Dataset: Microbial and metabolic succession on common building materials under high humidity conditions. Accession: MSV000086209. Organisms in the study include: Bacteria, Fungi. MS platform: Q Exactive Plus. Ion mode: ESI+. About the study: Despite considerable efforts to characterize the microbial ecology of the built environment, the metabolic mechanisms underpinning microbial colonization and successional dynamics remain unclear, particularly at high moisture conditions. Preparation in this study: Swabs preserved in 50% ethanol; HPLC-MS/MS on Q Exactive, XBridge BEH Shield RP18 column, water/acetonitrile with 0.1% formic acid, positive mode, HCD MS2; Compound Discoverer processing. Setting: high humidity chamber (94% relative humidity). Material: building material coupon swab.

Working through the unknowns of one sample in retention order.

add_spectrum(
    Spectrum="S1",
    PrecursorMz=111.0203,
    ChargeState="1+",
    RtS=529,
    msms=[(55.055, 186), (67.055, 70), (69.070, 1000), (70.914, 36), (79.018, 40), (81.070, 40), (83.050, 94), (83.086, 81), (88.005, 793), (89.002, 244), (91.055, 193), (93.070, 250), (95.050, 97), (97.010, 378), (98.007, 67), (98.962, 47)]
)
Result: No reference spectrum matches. No formula scored well.

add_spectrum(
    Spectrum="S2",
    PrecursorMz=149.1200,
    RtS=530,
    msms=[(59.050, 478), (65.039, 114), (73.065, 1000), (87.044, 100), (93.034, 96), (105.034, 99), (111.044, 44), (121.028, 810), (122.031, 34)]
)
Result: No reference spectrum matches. No formula scored well.

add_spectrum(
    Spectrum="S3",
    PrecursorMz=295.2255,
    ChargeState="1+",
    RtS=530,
    msms=[(69.070, 99, "C5H9+"), (81.070, 154, "C6H9+"), (93.070, 128, "C7H9+"), (95.086, 212, "C7H11+"), (107.086, 212, "C8H11+"), (109.101, 97, "C8H13+"), (115.039, 168, "C5H7O3+"), (121.101, 240, "C9H13+"), (123.080, 157, "C8H11O+"), (125.096, 155, "C8H13O+"), (129.018, 139), (133.050, 92), (135.117, 108, "C10H15+"), (149.023, 165), (149.132, 130, "C11H17+"), (157.049, 1000), (158.053, 167), (177.163, 330, "C13H21+")]
)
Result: Ion C18H31O3+, likely [M+H]+ of C18H30O3; structure open.

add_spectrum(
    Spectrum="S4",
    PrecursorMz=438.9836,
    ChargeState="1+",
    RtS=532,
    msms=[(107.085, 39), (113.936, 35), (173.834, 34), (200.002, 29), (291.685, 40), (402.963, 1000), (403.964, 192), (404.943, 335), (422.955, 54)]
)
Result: Likely inorganic or metal-containing ion.

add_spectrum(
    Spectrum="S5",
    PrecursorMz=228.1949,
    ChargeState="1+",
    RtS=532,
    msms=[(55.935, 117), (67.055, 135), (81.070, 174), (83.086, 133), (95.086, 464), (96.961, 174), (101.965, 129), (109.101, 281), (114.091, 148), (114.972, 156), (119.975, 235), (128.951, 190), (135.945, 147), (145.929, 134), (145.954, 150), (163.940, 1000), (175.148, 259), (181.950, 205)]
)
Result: Composition C13H26NO2+; not identified further. Much of the strong signal is not assigned to this ion.

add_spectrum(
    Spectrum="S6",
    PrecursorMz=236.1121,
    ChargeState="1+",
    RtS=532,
    msms=[(57.034, 79, "C3H5O+"), (59.050, 82, "C3H7O+"), (81.070, 101, "C6H9+"), (89.060, 99, "C4H9O2+"), (95.086, 104, "C7H11+"), (101.060, 422, "C5H9O2+"), (103.075, 90, "C5H11O2+"), (121.101, 87), (127.112, 117, "C8H15O+"), (151.112, 168), (159.065, 1000, "C7H11O4+"), (179.106, 104), (183.172, 81), (189.165, 79), (218.110, 99), (219.048, 187), (219.137, 87)]
)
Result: [M+NH4]+ of C9H14O6, probably triacetin, CC(=O)OCC(COC(C)=O)OC(C)=O. Class: Carboxylic acids and derivatives.
Chance of each structure for C9H14O6 [M+NH4]+: triacetin, CC(=O)OCC(COC(C)=O)OC(C)=O, p=70%; 1,1-diacetyloxypropan-2-yl acetate, CC(=O)OC(C)C(OC(C)=O)OC(C)=O, p=6%; other, p=24%

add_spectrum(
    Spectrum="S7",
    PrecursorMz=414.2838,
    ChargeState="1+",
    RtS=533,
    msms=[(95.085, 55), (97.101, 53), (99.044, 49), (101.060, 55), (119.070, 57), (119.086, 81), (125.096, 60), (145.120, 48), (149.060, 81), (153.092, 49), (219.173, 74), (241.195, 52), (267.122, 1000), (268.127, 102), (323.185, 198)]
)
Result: Composition C22H40NO6+; not identified further. Much of the strong signal is not assigned to this ion.

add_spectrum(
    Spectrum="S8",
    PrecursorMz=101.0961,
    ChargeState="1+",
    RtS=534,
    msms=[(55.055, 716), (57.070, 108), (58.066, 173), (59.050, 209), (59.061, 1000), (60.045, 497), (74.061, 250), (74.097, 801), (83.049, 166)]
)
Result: Ion C6H13O+, likely [M+H]+ of C6H12O; structure open.

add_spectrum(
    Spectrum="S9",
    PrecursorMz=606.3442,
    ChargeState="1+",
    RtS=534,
    msms=[(83.086, 109, "C6H11+"), (97.101, 66, "C7H13+"), (111.081, 48, "C7H11O+"), (125.096, 250, "C8H13O+"), (139.075, 62, "C8H11O2+"), (153.091, 157, "C9H13O2+"), (157.086, 234, "C8H13O3+"), (171.101, 477, "C9H15O3+"), (175.097, 160, "C8H15O4+"), (189.111, 283, "C9H17O4+"), (213.111, 548, "C11H17O4+"), (227.127, 1000, "C12H19O4+"), (231.123, 47, "C11H19O5+"), (245.137, 204, "C12H21O5+"), (383.205, 271, "C20H31O7+"), (397.222, 174, "C21H33O7+"), (401.216, 271, "C20H33O8+"), (415.234, 118, "C21H35O8+")]
)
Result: Ion formula probably C29H52NO12+.

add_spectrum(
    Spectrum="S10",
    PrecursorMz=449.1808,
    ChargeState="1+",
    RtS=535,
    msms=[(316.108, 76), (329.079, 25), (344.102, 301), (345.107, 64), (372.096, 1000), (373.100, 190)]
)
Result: Ion formula probably C27H26N2NaO3+. Another ion of the same compound would help confirm this.

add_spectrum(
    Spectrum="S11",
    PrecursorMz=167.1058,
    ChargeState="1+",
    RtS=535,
    msms=[(59.050, 205, "C3H7O+"), (73.065, 751, "C4H9O+"), (81.070, 87, "C6H9+"), (84.960, 73), (89.060, 544), (93.070, 62, "C7H9+"), (107.086, 248, "C8H11+"), (109.065, 58, "C7H9O+"), (111.021, 454), (121.101, 202, "C9H13+"), (126.972, 64), (131.086, 56, "C10H11+"), (133.086, 74), (149.023, 1000), (149.096, 196, "C10H13O+"), (149.132, 64), (151.096, 347), (167.107, 406, "precursor")]
)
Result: Composition C10H15O2+; not identified further.

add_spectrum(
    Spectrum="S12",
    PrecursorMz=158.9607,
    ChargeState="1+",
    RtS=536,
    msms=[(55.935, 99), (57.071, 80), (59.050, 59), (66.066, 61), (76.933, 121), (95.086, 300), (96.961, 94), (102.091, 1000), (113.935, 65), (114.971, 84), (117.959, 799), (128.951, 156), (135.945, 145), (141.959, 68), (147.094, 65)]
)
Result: Likely inorganic or metal-containing ion.

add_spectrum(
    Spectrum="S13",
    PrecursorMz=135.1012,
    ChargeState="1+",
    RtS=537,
    msms=[(59.050, 32), (73.065, 1000, "C4H9O+ (*CCOCC)"), (74.069, 33), (89.060, 192, "C4H9O2+")]
)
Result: [M+H]+ of C6H14O3, probably 2-(2-Ethoxyethoxy)ethanol, CCOCCOCCO. Class: Organooxygen compounds.
Chance of each structure for C6H14O3 [M+H]+: 2-(2-Ethoxyethoxy)ethanol, CCOCCOCCO, p=80%; other, p=20%

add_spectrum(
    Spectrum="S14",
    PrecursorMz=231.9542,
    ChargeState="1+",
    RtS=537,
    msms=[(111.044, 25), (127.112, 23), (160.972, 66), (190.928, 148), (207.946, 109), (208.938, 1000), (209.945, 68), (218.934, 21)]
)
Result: Likely inorganic or metal-containing ion.

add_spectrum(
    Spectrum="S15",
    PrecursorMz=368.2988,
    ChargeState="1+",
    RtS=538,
    msms=[(51.979, 51), (57.071, 144, "C4H9+"), (60.974, 54), (71.086, 119, "C5H11+"), (72.921, 58), (89.060, 1000, "C4H9O2+"), (98.984, 81), (101.060, 104, "C5H9O2+"), (107.971, 68), (113.938, 70), (133.086, 263, "C6H13O3+"), (149.023, 306), (190.998, 79), (250.771, 78), (306.048, 78), (327.076, 93)]
)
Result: Ion formula probably C18H42NO6+.
Chance of each structure for C18H38O6 [M+NH4]+: 3,6,9,12,15-Pentaoxatricosan-1-ol, CCCCCCCCOCCOCCOCCOCCOCCO, p=27%; CCCCCCC(C)OCCOCCOCCOCCOCCO, p=3%; other, p=70%

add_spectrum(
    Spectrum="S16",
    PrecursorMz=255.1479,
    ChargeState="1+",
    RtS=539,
    msms=[(57.071, 48, "C4H9+"), (79.997, 23), (81.071, 31), (83.086, 29), (95.086, 51, "C7H11+"), (105.034, 62, "C7H5O+"), (109.101, 28), (121.101, 53, "C9H13+"), (134.060, 767, "C8H8NO+"), (137.096, 28), (148.075, 535, "C9H10NO+"), (151.113, 28), (163.075, 148), (163.993, 24), (195.137, 33), (239.109, 311), (240.126, 102, "C15H16N2O+•"), (255.149, 1000, "precursor")]
)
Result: Ion formula probably C16H19N2O+.
Chance of each structure for C16H18N2O [M+H]+: N,N-dimethyl-4-[4-(methylamino)benzoyl]aniline, CNc1ccc(C(=O)c2ccc(N(C)C)cc2)cc1, p=48%; other, p=52%

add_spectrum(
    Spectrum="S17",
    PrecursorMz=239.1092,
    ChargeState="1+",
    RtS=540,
    msms=[(59.050, 436, "C3H7O+"), (89.060, 36), (95.086, 46, "C7H11+"), (103.076, 146, "C5H11O2+"), (105.034, 1000, "C7H5O+"), (109.102, 44, "C8H13+"), (119.085, 33), (123.080, 50, "C8H11O+"), (133.101, 124, "C10H13+"), (147.116, 359, "C11H15+"), (149.023, 56), (149.060, 46, "C9H9O2+"), (163.075, 853, "C10H11O2+"), (164.078, 36), (175.148, 152, "C13H19+"), (188.120, 38), (221.099, 53, "C13H17OS+"), (239.109, 781, "precursor")]
)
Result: Ion formula probably C13H19O2S+.

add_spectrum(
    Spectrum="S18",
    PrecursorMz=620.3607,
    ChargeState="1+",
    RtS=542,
    msms=[(83.086, 23), (97.101, 162, "C7H13+"), (107.086, 58, "C8H11+"), (125.096, 260, "C8H13O+"), (135.080, 32), (153.090, 147, "C9H13O2+"), (171.101, 559, "C9H15O3+"), (189.112, 325, "C9H17O4+"), (227.127, 1000, "C12H19O4+"), (228.131, 59), (245.138, 150, "C12H21O5+"), (305.175, 33), (379.212, 100), (397.220, 426, "C21H33O7+"), (398.226, 33), (415.232, 323, "C21H35O8+")]
)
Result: Ion formula probably C30H54NO12+.

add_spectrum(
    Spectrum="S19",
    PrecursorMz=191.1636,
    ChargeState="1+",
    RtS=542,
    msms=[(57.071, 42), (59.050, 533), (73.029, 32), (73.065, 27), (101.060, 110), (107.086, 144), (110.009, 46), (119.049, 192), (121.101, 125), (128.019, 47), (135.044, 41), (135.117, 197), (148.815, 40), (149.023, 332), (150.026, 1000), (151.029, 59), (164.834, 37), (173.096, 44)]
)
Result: Ion formula probably C10H23O3+. Much of the strong signal is not assigned to this ion.

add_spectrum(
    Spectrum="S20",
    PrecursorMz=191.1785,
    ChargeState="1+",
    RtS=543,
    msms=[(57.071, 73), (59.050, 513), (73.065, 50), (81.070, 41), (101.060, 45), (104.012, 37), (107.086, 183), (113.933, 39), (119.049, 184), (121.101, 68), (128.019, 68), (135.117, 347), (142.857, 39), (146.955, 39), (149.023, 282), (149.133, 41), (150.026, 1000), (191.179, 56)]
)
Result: Ion formula probably C14H23+. A better scan would help confirm this. Much of the strong signal is not assigned to this ion.

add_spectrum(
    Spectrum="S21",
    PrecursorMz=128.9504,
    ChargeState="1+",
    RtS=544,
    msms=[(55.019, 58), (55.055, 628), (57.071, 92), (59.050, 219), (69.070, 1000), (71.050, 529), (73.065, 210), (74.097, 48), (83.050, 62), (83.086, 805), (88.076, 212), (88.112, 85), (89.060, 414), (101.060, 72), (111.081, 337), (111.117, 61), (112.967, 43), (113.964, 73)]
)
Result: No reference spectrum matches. No formula scored well.

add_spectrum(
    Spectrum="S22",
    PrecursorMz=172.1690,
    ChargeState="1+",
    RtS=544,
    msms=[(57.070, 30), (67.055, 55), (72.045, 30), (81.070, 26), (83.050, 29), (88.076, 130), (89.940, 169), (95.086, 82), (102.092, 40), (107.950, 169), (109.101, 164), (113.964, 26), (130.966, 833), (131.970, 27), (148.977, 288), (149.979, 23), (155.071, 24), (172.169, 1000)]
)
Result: Ion C10H22NO+, likely [M+H]+ of C10H21NO; structure open. Much of the strong signal is not assigned to this ion.

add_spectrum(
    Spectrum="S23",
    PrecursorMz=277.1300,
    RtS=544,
    msms=[(105.019, 65), (115.039, 174, "C6H6NNa+•"), (129.018, 171, "C6H4NNaO+•"), (133.049, 89), (139.003, 24), (157.049, 1000, "C8H8NNaO+•"), (158.053, 52)]
)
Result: Ion C16H18N2NaO+, likely [M+Na]+ of C16H18N2O; structure open. Another ion of the same compound would help confirm this.

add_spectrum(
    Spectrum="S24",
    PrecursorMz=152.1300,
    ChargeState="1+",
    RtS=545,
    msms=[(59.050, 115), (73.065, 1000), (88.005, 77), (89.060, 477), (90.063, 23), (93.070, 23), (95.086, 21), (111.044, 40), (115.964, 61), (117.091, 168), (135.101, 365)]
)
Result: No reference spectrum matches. No formula scored well.

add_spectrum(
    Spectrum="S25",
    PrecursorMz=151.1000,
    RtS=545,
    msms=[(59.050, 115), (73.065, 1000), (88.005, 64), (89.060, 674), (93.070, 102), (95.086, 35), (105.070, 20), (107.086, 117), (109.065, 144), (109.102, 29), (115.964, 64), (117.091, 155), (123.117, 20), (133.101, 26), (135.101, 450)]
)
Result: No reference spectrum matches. No formula scored well. By mass alone: 109.065 C7H9O+, 107.086 C8H11+, 93.070 C7H9+.
